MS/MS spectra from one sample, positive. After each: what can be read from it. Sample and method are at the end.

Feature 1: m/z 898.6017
[86.096 <54> [C5H12N+]; 97.064 <27>; 124.999 <62> [C2H6O4P+]; 184.072 <1000> [C5H15NO4P+]; 184.112 <29>; 384.260 <15>; 510.298 <18>; 555.355 <33>; 796.134 <21>; 839.483 <30>; 840.403 <28>; 841.518 <22>; 862.565 <25>; 898.596 <716> [C52H85NO9P+ (precursor)]]
Call: Likely the lipid PC 44:10;O (C52H84NO9P, [M+H]+). Estimated probability 0.82. RT = 4.6 min

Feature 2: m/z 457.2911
[81.019 <50>; 87.045 <73>; 133.068 <29>; 158.061 <41>; 257.833 <15>; 345.162 <235> [C20H26O3P+]; 351.228 <133>; 361.304 <41>; 369.189 <93>; 383.166 <51>; 401.223 <1000> [C24H34O3P+]; 402.227 <146>; 457.287 <529> [C28H42O3P+ (precursor)]]
Call: Ion formula probably C28H42O3P+. A better scan would help confirm this. Estimated probability 0.68. RT = 4.6 min.
Chance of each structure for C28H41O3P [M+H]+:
  17% CC(C)(C)c1cc(C(C)(C)C)c2op(O)oc3c(C(C)(C)C)cc(C(C)(C)C)cc3c2c1
  83% not listed

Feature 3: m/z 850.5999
[184.073 <1000> [C5H15NO4P+]; 194.092 <73>; 367.172 <83>; 428.175 <96>; 637.439 <163> [C33H66O9P+]; 667.495 <175>; 668.490 <76>; 687.441 <48>; 707.335 <25>; 792.473 <41>; 832.570 <33>; 850.589 <611> [C48H85NO9P+ (precursor)]]
Call: Likely formula C48H84NO9P ([M+H]+, ion C48H85NO9P+). Class: Glycerophospholipids. Estimated probability 0.82. RT = 4.7 min

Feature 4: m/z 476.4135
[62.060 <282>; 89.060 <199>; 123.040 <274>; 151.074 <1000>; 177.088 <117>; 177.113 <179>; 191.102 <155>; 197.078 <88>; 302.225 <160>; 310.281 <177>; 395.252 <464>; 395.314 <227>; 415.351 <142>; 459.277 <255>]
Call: Likely formula C30H53NO3 ([M+H]+, ion C30H54NO3+). Much of the strong signal is not assigned to this ion. RT = 4.8 min

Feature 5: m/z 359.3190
[67.055 <103> [C5H7+]; 69.068 <40>; 71.087 <130>; 81.070 <52> [C6H9+]; 83.086 <81> [C6H11+]; 85.100 <46> [C6H13+]; 89.048 <36>; 91.055 <1000> [C7H7+]; 95.086 <63> [C7H11+]; 97.102 <55> [C7H13+]; 105.069 <49> [C8H9+]; 123.116 <56> [C9H15+]; 137.056 <36>; 268.299 <748>]
Call: A weak lead: MG 18:0, C21H42O4, [M+H]+. Estimated probability 0.56. RT = 4.9 min

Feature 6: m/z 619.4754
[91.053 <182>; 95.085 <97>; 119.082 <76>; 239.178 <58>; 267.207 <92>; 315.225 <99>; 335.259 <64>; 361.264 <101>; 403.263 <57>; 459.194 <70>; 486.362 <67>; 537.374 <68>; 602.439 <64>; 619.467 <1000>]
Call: Low-mass fragments fit 95.085 C7H11+. RT = 4.9 min

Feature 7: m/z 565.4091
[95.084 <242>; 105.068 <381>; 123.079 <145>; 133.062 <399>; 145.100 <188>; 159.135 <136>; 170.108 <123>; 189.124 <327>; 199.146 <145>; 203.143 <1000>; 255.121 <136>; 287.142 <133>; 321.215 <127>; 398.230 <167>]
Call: [M+H]+ of C40H52O2; a weak lead is Canthaxanthin (Euglenanone), CC(C=CC=C(C)C=CC1=C(C)C(=O)CCC1(C)C)=CC=CC=C(C)C=CC=C(C)C=CC1=C(C)C(=O)CCC1(C)C or something close to it. RT = 5.0 min

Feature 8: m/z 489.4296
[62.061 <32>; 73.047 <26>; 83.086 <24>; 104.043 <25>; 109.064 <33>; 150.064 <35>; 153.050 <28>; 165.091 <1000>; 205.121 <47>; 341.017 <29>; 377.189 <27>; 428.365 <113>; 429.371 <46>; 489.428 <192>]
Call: Formula candidates: C27H57N2O5+, score 0.48. RT = 5.1 min

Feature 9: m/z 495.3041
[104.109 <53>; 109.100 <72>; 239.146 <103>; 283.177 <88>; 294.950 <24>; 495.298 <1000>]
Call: Ion formula probably C29H45NaO3P+. This ion alone may not settle the call. RT = 5.1 min

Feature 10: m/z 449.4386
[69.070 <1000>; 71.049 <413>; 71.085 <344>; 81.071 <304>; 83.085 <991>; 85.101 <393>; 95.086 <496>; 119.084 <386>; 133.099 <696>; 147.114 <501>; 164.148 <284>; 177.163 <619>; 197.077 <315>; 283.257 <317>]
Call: Low-mass fragments fit 95.086 C7H11+, 85.101 C6H13+, 83.085 C6H11+, 71.085 C5H11+, 69.070 C5H9+. RT = 5.1 min

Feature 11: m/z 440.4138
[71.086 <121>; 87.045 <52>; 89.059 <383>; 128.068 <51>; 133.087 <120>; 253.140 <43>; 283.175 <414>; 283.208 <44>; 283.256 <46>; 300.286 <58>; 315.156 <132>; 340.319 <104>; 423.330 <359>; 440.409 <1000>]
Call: Ion formula probably C27H54NO3+. A better scan would help confirm this. RT = 5.3 min

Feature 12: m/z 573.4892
[71.086 <657> [C5H11+]; 81.069 <584> [C6H9+]; 83.085 <473> [C6H11+]; 95.084 <406> [C7H11+]; 97.101 <381> [C7H13+]; 109.101 <255> [C8H13+]; 134.090 <254>; 135.101 <187> [C6H15O3+]; 223.165 <152>; 261.221 <139> [C18H29O+]; 311.254 <269>; 319.265 <140>; 431.309 <144>; 573.488 <1000> [C37H65O4+ (precursor)]]
Call: Ion formula probably C37H65O4+. A better scan would help confirm this. Estimated probability 0.73. RT = 5.4 min

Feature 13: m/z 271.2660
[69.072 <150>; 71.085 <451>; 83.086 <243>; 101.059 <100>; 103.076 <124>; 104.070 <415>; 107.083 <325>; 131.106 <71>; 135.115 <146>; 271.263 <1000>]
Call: Ion formula probably C17H35O2+. RT = 5.4 min

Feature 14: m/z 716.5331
[149.095 <32>; 282.279 <279> [C18H36NO+]; 283.280 <25>; 300.286 <116>; 304.262 <40> [C20H34NO+]; 306.278 <1000> [C20H36NO+]; 307.284 <148>; 313.274 <47> [C19H37O3+]; 324.290 <37>; 337.276 <45>; 417.269 <48>; 479.373 <24>; 528.421 <34>; 667.501 <37>]
Call: [M+H]+ of C39H74NO8P; a weak lead is LNAPE 16:0/N-18:2, CCCCCC=CCC=CCCCCCCCC(=O)NCCOP(=O)(O)OCC(O)COC(=O)CCCCCCCCCCCCCCC or something close to it. Class: Glycerophospholipids. Estimated probability 0.58. RT = 5.4 min.
Chance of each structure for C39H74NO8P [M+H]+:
  58% LNAPE 16:0/N-18:2, CCCCCC=CCC=CCCCCCCCC(=O)NCCOP(=O)(O)OCC(O)COC(=O)CCCCCCCCCCCCCCC
  6% CCCCCC=CCC=CCCCCCCCC(=O)NCCOP(=O)(O)OCC(COCCCCCCCCCCCCCC)OC(C)=O
  4% CCCCCC=CCC=CCCCCCCCC(=O)NCCOP(=O)(O)OCC(COCCCCCCCCCCC(C)C)OC(=O)CC
  3% CCCCCCC=CCCCCCCCC(=O)NCCOP(=O)(O)OCC(O)COC(=O)CCCCCCCC=CCCCCCCCC
  29% not listed

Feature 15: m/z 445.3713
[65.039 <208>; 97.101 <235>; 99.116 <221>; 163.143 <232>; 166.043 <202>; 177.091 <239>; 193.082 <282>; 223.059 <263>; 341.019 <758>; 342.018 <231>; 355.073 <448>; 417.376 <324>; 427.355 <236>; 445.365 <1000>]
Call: Ion formula probably C29H49O3+. RT = 5.4 min

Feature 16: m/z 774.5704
[86.095 <63>; 157.084 <22>; 172.114 <37>; 184.073 <168> [C5H15NO4P+]; 201.110 <27>; 345.130 <15> [C12H26O9P+]; 355.078 <19>; 400.977 <30>; 429.082 <23>; 445.121 <18>; 496.398 <41> [C29H54NO5+]; 526.405 <96> [C30H57NO4P+]; 645.487 <52> [C36H70O7P+]; 774.564 <1000> [C42H81NO9P+ (precursor)]]
Call: Likely formula C42H80NO9P ([M+H]+, ion C42H81NO9P+). Estimated probability 0.80. RT = 5.5 min

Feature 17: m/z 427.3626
[73.066 <37>; 95.085 <139> [C7H11+]; 109.100 <53> [C8H13+]; 135.117 <88> [C10H15+]; 165.091 <1000> [C10H13O2+]; 165.161 <64>; 206.126 <59>; 215.138 <89>; 245.149 <74>; 275.201 <182> [C18H27O2+]; 325.215 <64>; 341.019 <37>; 395.203 <36>; 409.346 <114> [C29H45O+]]
Call: Ion formula probably C29H47O2+. A better scan would help confirm this. Estimated probability 0.65. RT = 5.5 min

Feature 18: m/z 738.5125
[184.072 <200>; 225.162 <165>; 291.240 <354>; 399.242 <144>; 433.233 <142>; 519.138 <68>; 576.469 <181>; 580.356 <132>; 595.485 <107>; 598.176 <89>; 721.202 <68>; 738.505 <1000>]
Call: Ion formula C39H74NNaO8P+; adduct and structure open. Class: Glycerophospholipids. This ion alone may not settle the call. Estimated probability 0.91. RT = 5.5 min

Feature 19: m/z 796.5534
[73.066 <214> [C4H9O+]; 86.097 <100> [C5H12N+]; 97.064 <81> [C6H9O+]; 121.098 <168>; 149.131 <136> [C11H17+]; 184.075 <267> [C12H10NO+]; 297.279 <229> [C19H37O2+]; 611.505 <347> [C40H67O4+]; 612.519 <111>; 614.483 <91>; 670.487 <83>; 688.493 <172>; 737.473 <801> [C39H71NaO9P+]; 796.544 <1000> [C42H80NNaO9P+ (precursor)]]
Call: A weak lead: PC 34:2;O, C42H80NO9P, [M+Na]+. Estimated probability 0.55. RT = 5.5 min

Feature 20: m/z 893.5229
[83.048 <71> [C5H7O+]; 283.021 <42>; 314.345 <51>; 633.493 <147>; 635.124 <81>; 649.512 <28>; 836.512 <118> [C44H78NaO11P+•]; 859.512 <31>; 893.510 <1000> [C46H79NaO13P+ (precursor)]]
Call: Likely formula C46H79O13P ([M+Na]+, ion C46H79NaO13P+). Class: Glycerophospholipids. Estimated probability 0.81. RT = 5.6 min

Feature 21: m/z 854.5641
[60.077 <159>; 184.072 <1000> [C5H15NO4P+]; 222.090 <67>; 308.125 <55> [C12H23NO6P+]; 373.094 <89>; 409.166 <70>; 611.419 <55>; 617.399 <60>; 671.444 <72>; 697.523 <64>; 750.496 <52> [C45H68NO8+]; 751.513 <189>; 767.459 <71>; 854.563 <81> [C46H81NO11P+ (precursor)]]
Call: Ion formula probably C46H81NO11P+. Estimated probability 0.51. RT = 5.6 min.
Chance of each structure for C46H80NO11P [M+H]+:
  11% PC(18:4(6Z,9Z,12Z,15Z)/PGF1alpha), CCC=CCC=CCC=CCC=CCCCCC(=O)OCC(COP(=O)([O-])OCC[N+](C)(C)C)OC(=O)CCCCCCC1C(O)CC(O)C1C=CC(O)CCCCC
  3% CCC=CCC(O)C=CC1C2CC(OO2)C1CC=CCCCC(=O)OC(COC(=O)CCCCCCCC=CCCCCCCCC)COP(=O)([O-])OCC[N+](C)(C)C
  86% not listed

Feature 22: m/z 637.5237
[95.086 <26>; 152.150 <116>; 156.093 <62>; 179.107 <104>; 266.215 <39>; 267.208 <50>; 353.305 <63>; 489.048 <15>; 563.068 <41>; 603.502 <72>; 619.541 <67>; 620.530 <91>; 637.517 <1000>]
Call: Ion formula probably C42H69O4+. A better scan would help confirm this. RT = 5.6 min

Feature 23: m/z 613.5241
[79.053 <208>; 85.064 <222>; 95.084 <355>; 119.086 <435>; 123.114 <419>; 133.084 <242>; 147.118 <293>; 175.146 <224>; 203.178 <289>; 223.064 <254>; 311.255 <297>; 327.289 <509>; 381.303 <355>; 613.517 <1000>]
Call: Ion formula probably C40H69O4+. RT = 5.7 min

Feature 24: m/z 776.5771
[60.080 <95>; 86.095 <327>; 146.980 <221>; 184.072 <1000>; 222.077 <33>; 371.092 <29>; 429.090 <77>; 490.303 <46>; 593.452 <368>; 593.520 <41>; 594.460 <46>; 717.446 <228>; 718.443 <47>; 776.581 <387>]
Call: Low-mass fragments fit 86.095 C5H12N+, 60.080 C3H10N+. RT = 5.7 min

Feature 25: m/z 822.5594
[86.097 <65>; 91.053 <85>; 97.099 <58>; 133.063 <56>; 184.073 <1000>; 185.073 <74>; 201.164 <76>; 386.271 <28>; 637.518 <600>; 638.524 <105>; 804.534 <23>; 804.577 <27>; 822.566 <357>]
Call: Low-mass fragments fit 91.053 C7H7+, 86.097 C5H12N+. RT = 5.8 min

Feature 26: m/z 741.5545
[85.099 <392>; 184.073 <1000>; 313.273 <131>; 314.284 <122> [C22H36N+]; 316.285 <312> [C18H38NO3+]; 518.498 <126>; 598.491 <239> [C33H70NNaO4P+]; 599.488 <211>; 600.496 <394>; 601.522 <223>; 682.470 <254>; 699.455 <63>; 741.551 <99> [C39H79N2NaO7P+ (precursor)]]
Call: Ion formula probably C39H79N2NaO7P+. This ion alone may not settle the call. Estimated probability 0.78. RT = 6.1 min

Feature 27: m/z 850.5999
[109.101 <34>; 158.102 <42>; 184.074 <1000> [C5H15NO4P+]; 368.318 <96>; 430.079 <51>; 445.116 <28>; 550.323 <35>; 665.553 <172>; 666.557 <66>; 744.461 <35>; 792.549 <45> [C45H79NO8P+]; 803.541 <47>; 828.553 <21>; 850.592 <280> [C48H85NO9P+ (precursor)]]
Call: Likely formula C48H84NO9P ([M+H]+, ion C48H85NO9P+). Class: Glycerophospholipids. Estimated probability 0.81. RT = 6.1 min

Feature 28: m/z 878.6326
[184.073 <346> [C5H15NO4P+]; 356.067 <85> [C18H15NO5P+]; 429.090 <89>; 549.020 <87>; 821.586 <161>; 878.625 <1000> [C50H89NO9P+ (precursor)]]
Call: Ion formula probably C50H89NO9P+. Estimated probability 0.54. RT = 6.4 min

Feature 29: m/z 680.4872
[278.285 <27>; 495.269 <125> [C30H40O4P+]; 496.265 <66>; 551.327 <722> [C34H48O4P+]; 551.833 <51>; 552.332 <37>; 607.390 <1000> [C38H56O4P+]; 608.392 <107>; 663.451 <937> [C42H64O4P+]; 663.615 <14>; 664.450 <373> [C41H63NO4P+]]
Call: Ion formula probably C42H67NO4P+. Class: Organic phosphoric acids and derivatives. Estimated probability 0.86. RT = 6.6 min

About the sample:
MS platform: 6560 Q-TOF LC/MS
Study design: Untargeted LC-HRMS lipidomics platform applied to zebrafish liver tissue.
Run type: pooled QC
Study: Lipidomics of zebrafish liver tissues
Tags: lipidomics
